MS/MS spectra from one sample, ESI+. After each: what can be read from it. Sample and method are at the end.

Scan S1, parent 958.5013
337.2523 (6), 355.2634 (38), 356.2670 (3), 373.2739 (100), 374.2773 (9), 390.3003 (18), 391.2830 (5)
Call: C48H80NO14S2+; most likely C24H38O7S as [2M+NH4]+. No structure assigned. This ion alone may not settle the call. Confidence 0.75. RT = 261 s.
Fragment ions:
391.2830 C24H39O4+
390.3003 C24H40NO3+
373.2739 C24H37O3+
355.2634 C24H35O2+
337.2523 C24H33O+

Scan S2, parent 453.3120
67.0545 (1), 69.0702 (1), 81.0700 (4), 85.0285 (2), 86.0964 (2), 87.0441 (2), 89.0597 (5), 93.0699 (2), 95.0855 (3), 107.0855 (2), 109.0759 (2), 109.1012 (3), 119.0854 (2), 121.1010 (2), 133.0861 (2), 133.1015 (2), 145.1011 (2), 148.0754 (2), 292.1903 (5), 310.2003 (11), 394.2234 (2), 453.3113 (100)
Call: Fragments with one fitting formula: 145.1011 C11H13+, 121.1010 C9H13+, 119.0854 C9H11+, 109.1012 C8H13+, 109.0759 C6H9N2+, 107.0855 C8H11+, 95.0855 C7H11+, 93.0699 C7H9+, 89.0597 C4H9O2+, 87.0441 C4H7O2+, 86.0964 C5H12N+, 85.0285 C4H5O2+, 81.0700 C6H9+, 69.0702 C5H9+, 67.0545 C5H7+. Possible markers: 89.0597 (polyethylene glycol unit), 86.0964 (leucine or isoleucine immonium). No formula scored well. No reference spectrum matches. RT = 262 s

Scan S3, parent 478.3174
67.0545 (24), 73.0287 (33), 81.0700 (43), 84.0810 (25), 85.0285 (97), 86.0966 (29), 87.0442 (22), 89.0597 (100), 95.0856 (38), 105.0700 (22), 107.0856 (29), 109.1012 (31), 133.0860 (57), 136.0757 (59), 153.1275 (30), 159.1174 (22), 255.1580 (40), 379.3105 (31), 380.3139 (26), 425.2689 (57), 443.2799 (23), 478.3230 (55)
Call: Neutral losses: H2O + NH3 to 443.2799. Fragments with one fitting formula: 159.1174 C12H15+, 153.1275 C10H17O+, 136.0757 C8H10NO+, 109.1012 C8H13+, 107.0856 C8H11+, 105.0700 C8H9+, 95.0856 C7H11+, 89.0597 C4H9O2+, 87.0442 C4H7O2+, 86.0966 C5H12N+, 85.0285 C4H5O2+, 84.0810 C5H10N+, 81.0700 C6H9+, 73.0287 C3H5O2+, 67.0545 C5H7+. Possible markers: 136.0757 (tyrosine immonium), 89.0597 (polyethylene glycol unit), 86.0966 (leucine or isoleucine immonium). Tentative formulas, best first: C27H44NO6+ (91% of fragment height). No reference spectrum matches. RT = 262 s

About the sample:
Organism or sample type: Homo sapiens
MS platform: Q Exactive
Study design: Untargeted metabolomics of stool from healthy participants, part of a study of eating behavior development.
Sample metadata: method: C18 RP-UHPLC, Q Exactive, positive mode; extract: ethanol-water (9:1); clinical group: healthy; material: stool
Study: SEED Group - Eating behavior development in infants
